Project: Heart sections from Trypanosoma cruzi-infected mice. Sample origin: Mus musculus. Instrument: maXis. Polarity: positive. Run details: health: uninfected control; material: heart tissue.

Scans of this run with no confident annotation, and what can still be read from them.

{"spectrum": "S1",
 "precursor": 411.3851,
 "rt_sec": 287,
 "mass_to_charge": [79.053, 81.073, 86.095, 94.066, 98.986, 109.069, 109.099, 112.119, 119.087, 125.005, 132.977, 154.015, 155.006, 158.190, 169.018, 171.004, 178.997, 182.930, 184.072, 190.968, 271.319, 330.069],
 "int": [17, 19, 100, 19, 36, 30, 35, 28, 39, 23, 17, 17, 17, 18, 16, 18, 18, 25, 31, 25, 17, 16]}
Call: Fragments with one fitting formula: 158.190 C10H24N+, 94.066 C6H8N+.

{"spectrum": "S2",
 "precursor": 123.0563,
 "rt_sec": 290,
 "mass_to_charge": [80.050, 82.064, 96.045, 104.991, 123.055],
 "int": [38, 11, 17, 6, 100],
 "label": ["C5H6N+ (loss of HNCO)", "", "C5H6NO+ (loss of HCN)", "", "C6H7N2O+ (precursor)"]}
Call: [M+H]+ of C6H6N2O; best candidate, uncertain: Nicotinamide, NC(=O)c1cccnc1. A better scan would help confirm this.
Candidates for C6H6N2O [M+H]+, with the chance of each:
  Nicotinamide, NC(=O)c1cccnc1 0.55
  Isonicotinamide, NC(=O)c1ccncc1 0.08
  something else 0.37

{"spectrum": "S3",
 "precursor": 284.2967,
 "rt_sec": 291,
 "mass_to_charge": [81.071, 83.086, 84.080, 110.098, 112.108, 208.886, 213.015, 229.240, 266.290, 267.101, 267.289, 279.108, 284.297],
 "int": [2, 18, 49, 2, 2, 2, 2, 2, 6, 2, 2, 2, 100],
 "label": ["C6H9+", "C6H11+", "C5H10N+", "", "", "", "", "", "", "", "", "", "C18H38NO+ (precursor)"]}
Call: C18H38NO+; most likely C18H37NO as [M+H]+. No structure assigned.
